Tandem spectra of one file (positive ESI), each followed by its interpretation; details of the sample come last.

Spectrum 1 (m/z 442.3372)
57.0343 / 6 "C3H5O+", 59.0499 / 100 "C3H7O+", 115.0755 / 6 "C6H11O2+", 117.0912 / 66 "C6H13O2+", 175.1327 / 22 "C9H19O3+", 233.1738 / 6 "C12H25O4+", 251.1846 / 4, 338.1881 / 6, 425.3115 / 4 "C21H45O8+ loss of NH3"
Call: Likely PPG (7), CC(O)COC(C)COC(C)COC(C)COC(C)COC(C)COC(C)CO (C21H44O8, [M+NH4]+). Likely class: Organooxygen compounds. Confidence 0.86. Retention time: 6.2 min.
Possible structures for C21H44O8 [M+NH4]+ (probability): PPG (7), CC(O)COC(C)COC(C)COC(C)COC(C)COC(C)COC(C)CO: 0.86 | CC(O)COCC(C)OCC(C)OCC(C)OCC(C)OCC(C)OCC(C)O: 0.03 | not listed: 0.11

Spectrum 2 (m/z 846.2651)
145.0502 / 5 "C6H9O4+", 147.0439 / 66 "C9H7O2+", 165.0545 / 30 "C9H9O3+", 175.0388 / 100 "C10H7O3+", 179.0201 / 4, 193.0492 / 93 "C10H9O4+", 235.0598 / 49 "C12H11O5+", 238.9039 / 4, 253.0701 / 16 "C12H13O6+", 257.1669 / 4, 309.0965 / 7 "C15H17O7+", 319.0807 / 53 "C16H15O7+", 337.0916 / 28 "C16H17O8+", 379.1021 / 8 "C18H19O9+", 397.1112 / 8, 518.9977 / 4, 571.1426 / 32
Call: [M+NH4]+ of C36H44O22; a weak lead is CC(=O)OCC1=CC(O)C2C(C(=O)OC3C(OC4OC=C5C(=O)OC6C=C(COC(C)=O)C4C56)OC(CO)C(O)C3O)=COC(OC3OC(CO)C(O)C(O)C3O)C12 or something close to it. Confidence 0.52. Retention time: 4.5 min.
Possible structures for C36H44O22 [M+NH4]+ (probability): CC(=O)OCC1=CC(O)C2C(C(=O)OC3C(OC4OC=C5C(=O)OC6C=C(COC(C)=O)C4C56)OC(CO)C(O)C3O)=COC(OC3OC(CO)C(O)C(O)C3O)C12: 0.38 | CC(=O)OCC1=CC(O)C2C(C(=O)OCC3OC(OC4OC=C5C(=O)OC6C=C(COC(C)=O)C4C56)C(O)C(O)C3O)=COC(OC3OC(CO)C(O)C(O)C3O)C12: 0.23 | not listed: 0.39

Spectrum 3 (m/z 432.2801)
87.0446 / 5 "C4H7O2+", 89.0601 / 100 "C4H9O2+", 107.0706 / 3, 133.0858 / 90 "C6H13O3+", 177.1118 / 28 "C8H17O4+", 221.1389 / 4 "C10H21O5+", 283.1746 / 3, 415.2531 / 21 "C18H39O10+ loss of NH3"
Call: Likely Nonaethylene glycol, OCCOCCOCCOCCOCCOCCOCCOCCOCCO (C18H38O10, [M+NH4]+). Likely class: Organooxygen compounds. Confidence 0.88. Retention time: 3.9 min.
Possible structures for C18H38O10 [M+NH4]+ (probability): Nonaethylene glycol, OCCOCCOCCOCCOCCOCCOCCOCCOCCO: 0.88 | not listed: 0.12

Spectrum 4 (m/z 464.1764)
127.0391 / 4 "C6H7O3+", 135.0800 / 4 "C9H11O+", 147.0437 / 12 "C9H7O2+", 165.0544 / 7 "C9H9O3+", 173.0444 / 4 "C7H9O5+", 175.0387 / 100 "C10H7O3+", 193.0493 / 38 "C10H9O4+", 207.0649 / 14 "C11H11O4+", 225.0750 / 10 "C11H13O5+", 235.0597 / 50 "C12H11O5+", 253.0701 / 63 "C12H13O6+", 267.0866 / 6 "C13H15O6+", 337.0914 / 4
Call: [M+NH4]+ of C19H26O12; probably Daphylloside, COC(=O)C1=COC(OC2OC(CO)C(O)C(O)C2O)C2C(COC(C)=O)=CC(O)C12 or a near isomer. Likely class: Prenol lipids. Confidence 0.80. Retention time: 4.0 min.
Possible structures for C19H26O12 [M+NH4]+ (probability): Daphylloside, COC(=O)C1=COC(OC2OC(CO)C(O)C(O)C2O)C2C(COC(C)=O)=CC(O)C12: 0.29 | COC1OC(OC2OC(CO)C(O)C(O)C2O)C2C(COC(C)=O)=CC3OC(=O)C1C32: 0.14 | not listed: 0.57

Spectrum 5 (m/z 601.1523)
54.9834 / 5, 203.0524 / 37 "C6H12NaO6+", 273.2458 / 6, 359.0880 / 100 "C20H16NaO5+", 403.0777 / 11 "C21H16NaO7+", 421.0870 / 18, 459.8117 / 6, 557.1602 / 21, 557.3437 / 6, 601.1494 / 14 "precursor"
Call: C27H30NaO14+; most likely C27H30O14 as [M+Na]+. No structure assigned. Confidence 0.81. Retention time: 4.5 min.

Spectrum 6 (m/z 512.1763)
91.1245 / 5, 105.0339 / 6 "C7H5O+", 147.0439 / 96 "C9H7O2+", 165.0543 / 42 "C9H9O3+", 175.0387 / 45 "C10H7O3+", 193.0494 / 100 "C10H9O4+", 297.0775 / 22, 315.0867 / 14 "C17H15O6+", 338.1444 / 16 "C13H24NO9+"
Call: [M+NH4]+ of C23H26O12; a weak lead is O=C(O)C1=COC(OC2OC(CO)C(O)C(O)C2O)C2C(COC(=O)c3ccccc3)=CCC12O or something close to it. Likely class: Prenol lipids. Confidence 0.51. Retention time: 4.8 min.
Possible structures for C23H26O12 [M+NH4]+ (probability): O=C(O)C1=COC(OC2OC(CO)C(O)C(O)C2O)C2C(COC(=O)c3ccccc3)=CCC12O: 0.20 | O=C(O)C1=COC(OC2OC(CO)C(O)C(O)C2O)C2C(COC(=O)c3ccccc3)=CC(O)C12: 0.18 | not listed: 0.62

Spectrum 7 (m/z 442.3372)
57.0343 / 4 "C3H5O+", 59.0499 / 100 "C3H7O+", 99.0802 / 3, 117.0911 / 64 "C6H13O2+", 175.1326 / 22 "C9H19O3+", 233.1745 / 5 "C12H25O4+", 338.1945 / 4, 338.2324 / 3, 425.3094 / 7 "C21H45O8+ loss of NH3"
Call: Likely PPG (7), CC(O)COC(C)COC(C)COC(C)COC(C)COC(C)COC(C)CO (C21H44O8, [M+NH4]+). Likely class: Organooxygen compounds. Confidence 0.86. Retention time: 6.2 min.
Possible structures for C21H44O8 [M+NH4]+ (probability): PPG (7), CC(O)COC(C)COC(C)COC(C)COC(C)COC(C)COC(C)CO: 0.86 | CC(O)COCC(C)OCC(C)OCC(C)OCC(C)OCC(C)OCC(C)O: 0.03 | not listed: 0.11

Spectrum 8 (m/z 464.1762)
127.0388 / 4, 135.0805 / 6 "C9H11O+", 137.0597 / 3, 147.0439 / 11 "C9H7O2+", 165.0545 / 7 "C9H9O3+", 173.0443 / 3, 175.0388 / 100 "C10H7O3+", 193.0493 / 35 "C10H9O4+", 207.0649 / 14 "C11H11O4+", 225.0756 / 11 "C11H13O5+", 235.0597 / 52 "C12H11O5+", 253.0701 / 59 "C12H13O6+", 267.0858 / 5 "C13H15O6+", 337.0906 / 3
Call: [M+NH4]+ of C19H26O12; probably Daphylloside, COC(=O)C1=COC(OC2OC(CO)C(O)C(O)C2O)C2C(COC(C)=O)=CC(O)C12 or a near isomer. Likely class: Prenol lipids. Confidence 0.80. Retention time: 4.0 min.
Possible structures for C19H26O12 [M+NH4]+ (probability): Daphylloside, COC(=O)C1=COC(OC2OC(CO)C(O)C(O)C2O)C2C(COC(C)=O)=CC(O)C12: 0.29 | COC1OC(OC2OC(CO)C(O)C(O)C2O)C2C(COC(C)=O)=CC3OC(=O)C1C32: 0.14 | not listed: 0.57

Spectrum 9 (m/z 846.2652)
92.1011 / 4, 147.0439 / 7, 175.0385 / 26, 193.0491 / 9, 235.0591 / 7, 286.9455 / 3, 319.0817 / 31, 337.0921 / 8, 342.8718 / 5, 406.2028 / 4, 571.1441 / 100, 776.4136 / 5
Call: Composition C36H48NO22+; not identified further. Some main peaks are unassigned, so the spectrum may be mixed. Retention time: 4.3 min.

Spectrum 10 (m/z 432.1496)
89.0600 / 5 "C4H9O2+", 91.0548 / 3, 119.0491 / 5 "C8H7O+", 133.0857 / 4, 147.0438 / 95 "C9H7O2+", 149.0596 / 4 "C9H9O2+", 165.0546 / 33 "C9H9O3+", 175.0387 / 79 "C10H7O3+", 193.0492 / 100 "C10H9O4+", 235.0593 / 29 "C12H11O5+", 253.0698 / 14 "C12H13O6+"
Call: [M+NH4]+ of C18H22O11; a weak lead is asperuloside, CC(=O)OCC1=CC2OC(=O)C3=COC(OC4OC(CO)C(O)C(O)C4O)C1C32 or something close to it. Confidence 0.54. Retention time: 3.8 min.
Possible structures for C18H22O11 [M+NH4]+ (probability): asperuloside, CC(=O)OCC1=CC2OC(=O)C3=COC(OC4OC(CO)C(O)C(O)C4O)C1C32: 0.54 | CC(=O)OCC1=CC2OC(=O)C3=COC(OCC4OC(O)C(O)C(O)C4O)C1C32: 0.08 | not listed: 0.38

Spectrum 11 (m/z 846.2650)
119.0491 / 5 "C8H7O+", 147.0438 / 36 "C9H7O2+", 165.0543 / 23 "C9H9O3+", 175.0387 / 56 "C10H7O3+", 193.0492 / 100 "C10H9O4+", 235.0596 / 42 "C12H11O5+", 253.0701 / 24 "C12H13O6+"
Call: [M+NH4]+ of C36H44O22; a weak lead is CC(=O)OCC1=CC(O)C2C(C(=O)OC3C(OC4OC=C5C(=O)OC6C=C(COC(C)=O)C4C56)OC(CO)C(O)C3O)=COC(OC3OC(CO)C(O)C(O)C3O)C12 or something close to it. Likely class: Organooxygen compounds. Confidence 0.51. Retention time: 3.8 min.
Possible structures for C36H44O22 [M+NH4]+ (probability): CC(=O)OCC1=CC(O)C2C(C(=O)OC3C(OC4OC=C5C(=O)OC6C=C(COC(C)=O)C4C56)OC(CO)C(O)C3O)=COC(OC3OC(CO)C(O)C(O)C3O)C12: 0.39 | CC(=O)OCC1=CC(O)C2C(C(=O)OCC3OC(OC4OC=C5C(=O)OC6C=C(COC(C)=O)C4C56)C(O)C(O)C3O)=COC(OC3OC(CO)C(O)C(O)C3O)C12: 0.18 | not listed: 0.43

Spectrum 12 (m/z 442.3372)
57.0342 / 6 "C3H5O+", 59.0499 / 100 "C3H7O+", 115.0753 / 6 "C6H11O2+", 117.0911 / 62 "C6H13O2+", 175.1327 / 20 "C9H19O3+", 233.1743 / 5 "C12H25O4+", 338.1224 / 6, 425.3090 / 6
Call: Likely PPG (7), CC(O)COC(C)COC(C)COC(C)COC(C)COC(C)COC(C)CO (C21H44O8, [M+NH4]+). Likely class: Organooxygen compounds. Confidence 0.86. Retention time: 6.2 min.
Possible structures for C21H44O8 [M+NH4]+ (probability): PPG (7), CC(O)COC(C)COC(C)COC(C)COC(C)COC(C)COC(C)CO: 0.86 | CC(O)COCC(C)OCC(C)OCC(C)OCC(C)OCC(C)OCC(C)O: 0.03 | not listed: 0.11

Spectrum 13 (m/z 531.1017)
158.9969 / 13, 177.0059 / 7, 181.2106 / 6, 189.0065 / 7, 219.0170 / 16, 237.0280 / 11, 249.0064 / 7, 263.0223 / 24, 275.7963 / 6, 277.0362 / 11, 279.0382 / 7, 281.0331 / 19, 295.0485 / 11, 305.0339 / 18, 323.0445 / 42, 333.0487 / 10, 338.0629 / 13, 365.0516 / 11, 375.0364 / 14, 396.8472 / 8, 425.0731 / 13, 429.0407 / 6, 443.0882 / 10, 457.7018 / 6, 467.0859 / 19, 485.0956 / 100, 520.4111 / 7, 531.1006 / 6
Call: Neutral losses: CH2O2 to 485.0956, CH2O2 + H2O to 467.0859. Retention time: 4.1 min.

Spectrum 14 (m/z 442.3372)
57.0342 / 8 "C3H5O+", 59.0499 / 100 "C3H7O+", 115.0755 / 5 "C6H11O2+", 117.0911 / 61 "C6H13O2+", 175.1329 / 24 "C9H19O3+", 233.1745 / 7 "C12H25O4+", 425.3112 / 4 "C21H45O8+ loss of NH3"
Call: Likely PPG (7), CC(O)COC(C)COC(C)COC(C)COC(C)COC(C)COC(C)CO (C21H44O8, [M+NH4]+). Likely class: Organooxygen compounds. Confidence 0.86. Retention time: 6.1 min.
Possible structures for C21H44O8 [M+NH4]+ (probability): PPG (7), CC(O)COC(C)COC(C)COC(C)COC(C)COC(C)COC(C)CO: 0.86 | CC(O)COCC(C)OCC(C)OCC(C)OCC(C)OCC(C)OCC(C)O: 0.03 | not listed: 0.11

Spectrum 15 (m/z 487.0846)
185.0419 / 11 "C6H10NaO5+", 271.1557 / 3, 324.0228 / 7, 325.0319 / 21 "C15H10NaO7+", 338.0879 / 5, 338.1261 / 4, 487.0841 / 100 "precursor"
Call: [M+Na]+ of C21H20O12; a weak lead is Hyperoside, O=c1c(OC2OC(CO)C(O)C(O)C2O)c(-c2ccc(O)c(O)c2)oc2cc(O)cc(O)c12 or something close to it. Likely class: Flavonoids. Confidence 0.63. Retention time: 4.6 min.
Possible structures for C21H20O12 [M+Na]+ (probability): Hyperoside, O=c1c(OC2OC(CO)C(O)C(O)C2O)c(-c2ccc(O)c(O)c2)oc2cc(O)cc(O)c12: 0.63 | Isoquercitroside, O=c1c(OC2OC(C(O)CO)C(O)C2O)c(-c2ccc(O)c(O)c2)oc2cc(O)cc(O)c12: 0.08 | not listed: 0.29

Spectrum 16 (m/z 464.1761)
127.0390 / 3, 135.0806 / 5 "C9H11O+", 147.0436 / 12 "C9H7O2+", 165.0547 / 5 "C9H9O3+", 173.0443 / 4, 175.0387 / 100 "C10H7O3+", 193.0494 / 39 "C10H9O4+", 207.0649 / 10 "C11H11O4+", 225.0756 / 10 "C11H13O5+", 235.0363 / 3, 235.0598 / 51 "C12H11O5+", 253.0700 / 52 "C12H13O6+", 267.0855 / 6 "C13H15O6+", 337.0909 / 4 "C16H17O8+", 338.0898 / 3
Call: [M+NH4]+ of C19H26O12; probably Daphylloside, COC(=O)C1=COC(OC2OC(CO)C(O)C(O)C2O)C2C(COC(C)=O)=CC(O)C12 or a near isomer. Likely class: Prenol lipids. Confidence 0.80. Retention time: 4.0 min.
Possible structures for C19H26O12 [M+NH4]+ (probability): Daphylloside, COC(=O)C1=COC(OC2OC(CO)C(O)C(O)C2O)C2C(COC(C)=O)=CC(O)C12: 0.29 | COC1OC(OC2OC(CO)C(O)C(O)C2O)C2C(COC(C)=O)=CC3OC(=O)C1C32: 0.14 | not listed: 0.57

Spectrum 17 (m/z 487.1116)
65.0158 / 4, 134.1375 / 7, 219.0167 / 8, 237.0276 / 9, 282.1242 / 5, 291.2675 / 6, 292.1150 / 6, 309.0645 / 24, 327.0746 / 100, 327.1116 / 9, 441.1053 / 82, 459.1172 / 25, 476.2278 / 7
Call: Tentative formulas, best first: C20H24ClN2O10+ 0.11. Neutral losses: CO to 459.1172, CH2O2 to 441.1053. Retention time: 3.8 min.

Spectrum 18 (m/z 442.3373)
57.0341 / 5 "C3H5O+", 59.0498 / 100 "C3H7O+", 70.0140 / 3, 82.9631 / 3, 117.0911 / 66 "C6H13O2+", 175.1329 / 22 "C9H19O3+", 187.0143 / 4, 205.8309 / 4, 233.1751 / 6 "C12H25O4+", 338.1715 / 7, 338.2059 / 5, 357.9250 / 4, 425.3112 / 6 "C21H45O8+ loss of NH3", 428.9456 / 4
Call: Likely PPG (7), CC(O)COC(C)COC(C)COC(C)COC(C)COC(C)COC(C)CO (C21H44O8, [M+NH4]+). Likely class: Organooxygen compounds. Confidence 0.85. Retention time: 6.1 min.
Possible structures for C21H44O8 [M+NH4]+ (probability): PPG (7), CC(O)COC(C)COC(C)COC(C)COC(C)COC(C)COC(C)CO: 0.85 | CC(O)COCC(C)OCC(C)OCC(C)OCC(C)OCC(C)OCC(C)O: 0.03 | not listed: 0.12

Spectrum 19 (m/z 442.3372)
57.0344 / 9 "C3H5O+", 59.0498 / 100 "C3H7O+", 115.0757 / 4 "C6H11O2+", 117.0911 / 68 "C6H13O2+", 175.1326 / 24 "C9H19O3+", 233.1748 / 6 "C12H25O4+", 425.3127 / 8
Call: Likely PPG (7), CC(O)COC(C)COC(C)COC(C)COC(C)COC(C)COC(C)CO (C21H44O8, [M+NH4]+). Likely class: Organooxygen compounds. Confidence 0.86. Retention time: 6.2 min.
Possible structures for C21H44O8 [M+NH4]+ (probability): PPG (7), CC(O)COC(C)COC(C)COC(C)COC(C)COC(C)COC(C)CO: 0.86 | CC(O)COCC(C)OCC(C)OCC(C)OCC(C)OCC(C)OCC(C)O: 0.03 | not listed: 0.11

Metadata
Species: Morinda citrifolia
Acquired on: Orbitrap Fusion
Sample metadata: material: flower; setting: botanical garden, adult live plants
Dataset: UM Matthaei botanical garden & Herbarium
Tags: Plant peptides
Accession: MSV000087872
